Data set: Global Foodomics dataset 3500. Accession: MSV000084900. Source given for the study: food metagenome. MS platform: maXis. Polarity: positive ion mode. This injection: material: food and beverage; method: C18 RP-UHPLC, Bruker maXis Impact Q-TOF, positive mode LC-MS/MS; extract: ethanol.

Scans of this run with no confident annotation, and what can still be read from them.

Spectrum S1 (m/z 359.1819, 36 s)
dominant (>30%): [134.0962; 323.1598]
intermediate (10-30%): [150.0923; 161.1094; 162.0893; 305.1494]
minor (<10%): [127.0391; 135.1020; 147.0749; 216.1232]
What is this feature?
Fragment formulas: 323.1598 C16H23N2O5+, 305.1494 C16H21N2O4+, 134.0962 C9H12N+. Likely formula C16H26N2O7 ([M+H]+, ion C16H27N2O7+). Estimated probability 0.80.
Chance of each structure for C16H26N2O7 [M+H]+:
- O=Cc1ccc(CO)n1CCCCNCC(=O)C(O)C(O)C(O)CO (in silico), p=15%
- none of these, p=85%

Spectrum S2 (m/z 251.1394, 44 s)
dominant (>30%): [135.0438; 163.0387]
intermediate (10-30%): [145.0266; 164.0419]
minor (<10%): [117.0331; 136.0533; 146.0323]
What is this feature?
Assigned ions: 163.0387 C9H7O3+, 135.0438 C8H7O2+. [M+H]+ of C13H18N2O3, probably Caffeoyl putrescin, NCCCCNC(=O)C=Cc1ccc(O)c(O)c1. Estimated probability 0.88.
Chance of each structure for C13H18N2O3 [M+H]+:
- Caffeoyl putrescin, NCCCCNC(=O)C=Cc1ccc(O)c(O)c1, p=88%
- none of these, p=12%

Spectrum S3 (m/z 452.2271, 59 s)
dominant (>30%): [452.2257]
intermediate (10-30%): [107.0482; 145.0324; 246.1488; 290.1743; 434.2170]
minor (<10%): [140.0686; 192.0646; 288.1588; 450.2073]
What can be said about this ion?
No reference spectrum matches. Formula: undetermined. Neutral losses: H2O to 434.2170, C6H10O5 to 290.1743.

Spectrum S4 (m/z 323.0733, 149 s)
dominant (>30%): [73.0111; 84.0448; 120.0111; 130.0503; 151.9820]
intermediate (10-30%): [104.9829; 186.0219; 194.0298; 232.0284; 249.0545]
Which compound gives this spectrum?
Peaks explained: 130.0503 C5H8NO3+, 84.0448 C4H6NO+. Tentatively gamma-glutamyl-S-allylmercaptocysteine, C=CCSSCC(NC(=O)CCC(N)C(=O)O)C(=O)O (C11H18N2O5S2, [M+H]+). Likely class: Carboxylic acids and derivatives. Estimated probability 0.68.
Chance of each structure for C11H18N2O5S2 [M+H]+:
- gamma-glutamyl-S-allylmercaptocysteine, C=CCSSCC(NC(=O)CCC(N)C(=O)O)C(=O)O, p=68%
- none of these, p=32%

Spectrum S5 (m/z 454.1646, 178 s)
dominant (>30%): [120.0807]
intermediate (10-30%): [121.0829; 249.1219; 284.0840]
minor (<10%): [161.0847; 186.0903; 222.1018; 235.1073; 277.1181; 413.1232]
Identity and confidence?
Fragment formulas: 277.1181 C14H17N2O4+, 120.0807 C8H10N+. Likely formula C20H27N3O7S ([M+H]+, ion C20H28N3O7S+). Estimated probability 0.82.
Chance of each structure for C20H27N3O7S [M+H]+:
- C=CC[S+]([O-])CC(NC(=O)C(Cc1ccccc1)NC(=O)CCC(N)C(=O)O)C(=O)O (in silico), p=16%
- none of these, p=84%

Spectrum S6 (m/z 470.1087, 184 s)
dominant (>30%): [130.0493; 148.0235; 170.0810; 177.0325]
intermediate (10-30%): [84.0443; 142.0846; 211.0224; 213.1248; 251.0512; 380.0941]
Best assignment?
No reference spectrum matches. Formula: undetermined. By mass alone: 170.0810 C8H12NO3+, 130.0493 C5H8NO3+, 84.0443 C4H6NO+. Possible markers: 84.0443 (glutamate or glutamine fragment).

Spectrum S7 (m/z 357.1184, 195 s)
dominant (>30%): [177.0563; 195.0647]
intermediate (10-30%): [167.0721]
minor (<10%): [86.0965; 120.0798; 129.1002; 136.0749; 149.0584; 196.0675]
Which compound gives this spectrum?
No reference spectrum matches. Formula: undetermined. Neutral losses: C6H10O5 to 195.0647. By mass alone: 86.0965 C5H12N+.

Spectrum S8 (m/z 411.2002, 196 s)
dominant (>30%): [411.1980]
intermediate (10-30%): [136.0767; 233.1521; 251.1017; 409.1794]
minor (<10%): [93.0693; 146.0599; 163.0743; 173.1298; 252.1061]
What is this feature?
Best ion formula, uncertain: C19H32NaO8+. A better scan would help confirm this.

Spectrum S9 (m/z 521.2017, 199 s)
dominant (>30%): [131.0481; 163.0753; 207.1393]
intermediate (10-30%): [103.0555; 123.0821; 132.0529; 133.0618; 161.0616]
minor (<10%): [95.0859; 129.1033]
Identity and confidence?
Composition C26H33O11+; not identified further. A better scan would help confirm this. Estimated probability 0.98.

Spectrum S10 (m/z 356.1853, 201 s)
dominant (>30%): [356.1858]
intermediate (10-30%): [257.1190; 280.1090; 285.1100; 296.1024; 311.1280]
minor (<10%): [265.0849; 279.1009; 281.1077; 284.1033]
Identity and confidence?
Best ion formula, uncertain: C21H26NO4+. A better scan would help confirm this.

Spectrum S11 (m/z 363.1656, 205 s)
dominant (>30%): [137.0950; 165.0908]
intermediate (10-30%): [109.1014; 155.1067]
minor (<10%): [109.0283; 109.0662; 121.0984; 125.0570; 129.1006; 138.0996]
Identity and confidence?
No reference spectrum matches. Formula: undetermined. By mass alone: 165.0908 C10H13O2+, 155.1067 C9H15O2+, 109.1014 C8H13+, 109.0283 C6H5O2+.

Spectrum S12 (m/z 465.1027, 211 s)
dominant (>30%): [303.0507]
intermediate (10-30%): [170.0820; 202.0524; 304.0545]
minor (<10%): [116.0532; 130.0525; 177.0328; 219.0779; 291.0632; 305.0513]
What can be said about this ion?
Composition C21H21O12+; not identified further. A better scan would help confirm this.

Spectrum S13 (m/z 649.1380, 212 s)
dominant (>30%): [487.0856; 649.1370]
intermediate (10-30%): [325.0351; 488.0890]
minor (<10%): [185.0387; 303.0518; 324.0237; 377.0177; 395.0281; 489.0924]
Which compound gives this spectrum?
[M+Na]+ of C27H30O17; a weak lead is q-Gal-glu, O=c1c(OC2OC(CO)C(O)C(O)C2O)c(-c2ccc(O)c(O)c2)oc2cc(OC3OC(CO)C(O)C(O)C3O)cc(O)c12 or something close to it. Estimated probability 0.52.

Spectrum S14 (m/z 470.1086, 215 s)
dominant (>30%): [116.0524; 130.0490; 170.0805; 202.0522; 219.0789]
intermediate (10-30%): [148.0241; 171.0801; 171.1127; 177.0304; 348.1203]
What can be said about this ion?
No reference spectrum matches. Formula: undetermined. By mass alone: 171.1127 C8H15N2O2+, 170.0805 C8H12NO3+.

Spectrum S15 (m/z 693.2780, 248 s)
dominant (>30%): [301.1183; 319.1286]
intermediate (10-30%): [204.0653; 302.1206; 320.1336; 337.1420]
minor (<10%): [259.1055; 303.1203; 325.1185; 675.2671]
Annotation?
Fragment formulas: 319.1286 C16H19N2O5+, 301.1183 C16H17N2O4+, 204.0653 C11H10NO3+. Likely formula C35H40N4O11 ([M+H]+, ion C35H41N4O11+). Estimated probability 0.73.
Chance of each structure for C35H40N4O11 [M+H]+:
- COC(=O)C1C(=O)c2c([nH]c(Cc3[nH]c(C=O)c(C)c3CCO)c2C)C1c1[nH]c(C=C2NC(=O)C(C(O)CO)=C2CO)c(C)c1CCC(=O)O (in silico), p=11%
- none of these, p=89%

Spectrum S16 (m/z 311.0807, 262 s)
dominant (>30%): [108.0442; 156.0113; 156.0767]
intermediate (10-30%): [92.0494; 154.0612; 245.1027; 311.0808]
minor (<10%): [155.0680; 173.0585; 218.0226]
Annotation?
Fragments: 245.1027 C12H13N4O2+, 156.0767 C6H10N3O2+, 156.0113 C6H6NO2S+, 154.0612 C6H8N3O2+, 108.0442 C6H6NO+, 92.0494 C6H6N+. [M+H]+ of C12H14N4O4S, probably Sulfadimethoxine, COc1cc(NS(=O)(=O)c2ccc(N)cc2)nc(OC)n1. Estimated probability 0.79.
Chance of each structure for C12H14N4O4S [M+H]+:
- Sulfadimethoxine, COc1cc(NS(=O)(=O)c2ccc(N)cc2)nc(OC)n1, p=79%
- sulphamoprine, COc1cc(OC)nc(NS(=O)(=O)c2ccc(N)cc2)n1, p=9%
- Sulfadoxine, COc1ncnc(NS(=O)(=O)c2ccc(N)cc2)c1OC, p=5%
- none of these, p=7%

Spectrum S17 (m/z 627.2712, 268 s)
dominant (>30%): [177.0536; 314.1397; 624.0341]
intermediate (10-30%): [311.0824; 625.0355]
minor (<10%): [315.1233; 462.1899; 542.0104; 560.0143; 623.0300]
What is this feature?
Composition C36H39N2O8+; not identified further. A better scan would help confirm this. Much of the strong signal is not assigned to this ion.

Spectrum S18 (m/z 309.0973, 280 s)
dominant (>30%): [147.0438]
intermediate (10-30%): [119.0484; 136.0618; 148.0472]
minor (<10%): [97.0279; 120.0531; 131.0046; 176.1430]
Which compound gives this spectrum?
Fragment formulas: 147.0438 C9H7O2+, 119.0484 C8H7O+. [M+H-H2O]+ of C15H18O8; a weak lead is O=C(C=Cc1ccc(O)cc1)OC1C(O)OC(CO)C(O)C1O or something close to it. Likely class: Cinnamic acids and derivatives. Estimated probability 0.51.

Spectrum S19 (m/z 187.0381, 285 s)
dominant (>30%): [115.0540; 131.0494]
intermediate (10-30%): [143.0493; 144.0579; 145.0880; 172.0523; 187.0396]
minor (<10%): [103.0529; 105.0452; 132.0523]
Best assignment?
Fragments: 143.0493 C10H7O+, 131.0494 C9H7O+, 115.0540 C9H7+. Likely formula C11H6O3 ([M+H]+, ion C11H7O3+). Estimated probability 0.88.

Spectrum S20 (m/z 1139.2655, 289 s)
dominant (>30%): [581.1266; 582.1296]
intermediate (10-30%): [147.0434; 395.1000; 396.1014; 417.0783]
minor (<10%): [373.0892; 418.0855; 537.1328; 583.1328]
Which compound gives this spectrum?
Composition C54H52NaO26+; not identified further. Another ion of the same compound would help confirm this. Much of the strong signal is not assigned to this ion.

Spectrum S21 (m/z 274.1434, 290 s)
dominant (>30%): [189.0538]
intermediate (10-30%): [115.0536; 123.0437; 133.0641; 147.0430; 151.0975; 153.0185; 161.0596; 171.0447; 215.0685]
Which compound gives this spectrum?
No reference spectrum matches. Ranked ion formulas (unconfirmed): C16H20NO3+ 0.78. If right, neutral C16H19NO3, [M+H]+. Assuming C16H20NO3+: assigned ions: 189.0538 C11H9O3+, 147.0430 C9H7O2+. Neutral losses: C3H9N to 215.0685.

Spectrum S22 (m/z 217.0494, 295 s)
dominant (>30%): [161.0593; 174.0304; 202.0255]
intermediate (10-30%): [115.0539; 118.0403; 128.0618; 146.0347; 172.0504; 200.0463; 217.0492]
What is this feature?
Fragments: 161.0593 C10H9O2+, 115.0539 C9H7+. [M+H]+ of C12H8O4; a weak lead is Bergapten, COc1c2ccoc2cc2oc(=O)ccc12 or something close to it. Estimated probability 0.68.
Chance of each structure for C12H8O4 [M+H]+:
- Bergapten, COc1c2ccoc2cc2oc(=O)ccc12, p=42%
- methoxsalen, COc1c2occc2cc2ccc(=O)oc12, p=6%
- 4-methoxyfuro[2,3-f]chromen-7-one, COc1cc2oc(=O)ccc2c2occc12, p=6%
- none of these, p=46%

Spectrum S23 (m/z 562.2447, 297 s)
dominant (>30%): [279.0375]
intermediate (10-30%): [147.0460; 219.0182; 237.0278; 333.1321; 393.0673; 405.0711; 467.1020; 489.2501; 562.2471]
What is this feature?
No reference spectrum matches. Formula: undetermined.

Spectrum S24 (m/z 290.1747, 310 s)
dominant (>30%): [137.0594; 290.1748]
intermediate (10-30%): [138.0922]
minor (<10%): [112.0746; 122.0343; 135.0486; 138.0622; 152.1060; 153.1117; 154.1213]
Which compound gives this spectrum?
Composition C17H24NO3+; not identified further. A better scan would help confirm this. Estimated probability 0.95.

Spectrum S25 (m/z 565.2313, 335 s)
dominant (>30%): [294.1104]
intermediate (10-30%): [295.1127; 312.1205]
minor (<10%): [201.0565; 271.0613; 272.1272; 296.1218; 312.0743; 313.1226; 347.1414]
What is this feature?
Best ion formula, uncertain: C32H34N2NaO6+. Estimated probability 0.88.

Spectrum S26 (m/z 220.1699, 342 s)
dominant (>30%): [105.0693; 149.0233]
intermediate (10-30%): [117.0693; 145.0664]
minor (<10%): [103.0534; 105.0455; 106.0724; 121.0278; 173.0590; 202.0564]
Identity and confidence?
Composition C14H22NO+; not identified further. A better scan would help confirm this. Estimated probability 0.93.

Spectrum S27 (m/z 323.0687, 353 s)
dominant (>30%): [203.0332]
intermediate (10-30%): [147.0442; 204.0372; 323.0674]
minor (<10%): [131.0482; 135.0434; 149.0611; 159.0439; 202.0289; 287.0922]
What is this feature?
Peaks explained: 203.0332 C11H7O4+, 147.0442 C9H7O2+. Tentatively CC(C)(Cl)C(O)COc1c2ccoc2cc2oc(=O)ccc12 (C16H15ClO5, [M+H]+). Likely class: Coumarins and derivatives. Estimated probability 0.56.
Chance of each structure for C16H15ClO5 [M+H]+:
- CC(C)(Cl)C(O)COc1c2ccoc2cc2oc(=O)ccc12, p=56%
- CC(C)(Cl)C(O)COc1coc2cc3oc(=O)ccc3cc12 (in silico), p=3%
- none of these, p=41%

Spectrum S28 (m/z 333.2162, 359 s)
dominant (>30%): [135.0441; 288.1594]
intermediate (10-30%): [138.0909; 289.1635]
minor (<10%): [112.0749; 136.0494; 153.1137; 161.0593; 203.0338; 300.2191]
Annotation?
Fragments: 288.1594 C17H22NO3+, 138.0909 C8H12NO+, 135.0441 C8H7O2+. Best ion formula, uncertain: C19H29N2O3+. Estimated probability 0.73.

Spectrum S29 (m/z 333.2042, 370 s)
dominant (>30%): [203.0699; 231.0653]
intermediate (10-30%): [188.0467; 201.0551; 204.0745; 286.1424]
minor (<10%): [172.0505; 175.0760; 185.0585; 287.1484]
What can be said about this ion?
Best ion formula, uncertain: C18H30NaO4+. A better scan would help confirm this. Much of the strong signal is not assigned to this ion.

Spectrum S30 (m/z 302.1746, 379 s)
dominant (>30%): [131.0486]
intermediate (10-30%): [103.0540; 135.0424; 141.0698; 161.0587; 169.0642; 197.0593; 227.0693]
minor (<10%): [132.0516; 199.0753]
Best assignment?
Assigned ions: 169.0642 C12H9O+, 141.0698 C11H9+, 131.0486 C9H7O+, 103.0540 C8H7+. Best ion formula, uncertain: C18H24NO3+. Estimated probability 0.57.

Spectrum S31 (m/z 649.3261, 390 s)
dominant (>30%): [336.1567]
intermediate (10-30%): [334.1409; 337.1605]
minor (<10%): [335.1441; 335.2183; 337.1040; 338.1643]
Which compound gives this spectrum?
Assigned ions: 336.1567 C19H23NNaO3+, 334.1409 C19H21NNaO3+. Best ion formula, uncertain: C38H46N2NaO6+. Estimated probability 0.83.

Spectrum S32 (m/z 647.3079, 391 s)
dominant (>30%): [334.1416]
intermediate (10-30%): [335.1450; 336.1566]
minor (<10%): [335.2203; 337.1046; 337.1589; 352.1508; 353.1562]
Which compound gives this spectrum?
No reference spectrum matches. Ranked ion formulas (unconfirmed): C31H51O12S+ 0.09.

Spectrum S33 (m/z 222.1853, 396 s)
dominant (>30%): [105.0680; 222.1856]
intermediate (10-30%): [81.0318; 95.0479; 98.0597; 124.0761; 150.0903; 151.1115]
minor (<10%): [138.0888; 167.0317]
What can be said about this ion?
Best ion formula, uncertain: C14H24NO+. The call may need more than this one scan.

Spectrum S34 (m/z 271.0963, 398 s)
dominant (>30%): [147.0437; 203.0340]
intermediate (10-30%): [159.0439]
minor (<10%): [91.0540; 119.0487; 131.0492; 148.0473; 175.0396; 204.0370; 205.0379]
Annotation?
Tentatively Imperatorin, CC(C)=CCOc1c2occc2cc2ccc(=O)oc12 (C16H14O4, [M+H]+). Likely class: Coumarins and derivatives. Estimated probability 0.61.
Chance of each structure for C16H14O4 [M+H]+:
- Imperatorin, CC(C)=CCOc1c2occc2cc2ccc(=O)oc12, p=61%
- isoimperatorin, CC(C)=CCOc1c2ccoc2cc2oc(=O)ccc12, p=9%
- 9-(2-methylbut-3-en-2-yloxy)furo[3,2-g]chromen-7-one, C=CC(C)(C)Oc1c2occc2cc2ccc(=O)oc12, p=9%
- none of these, p=21%
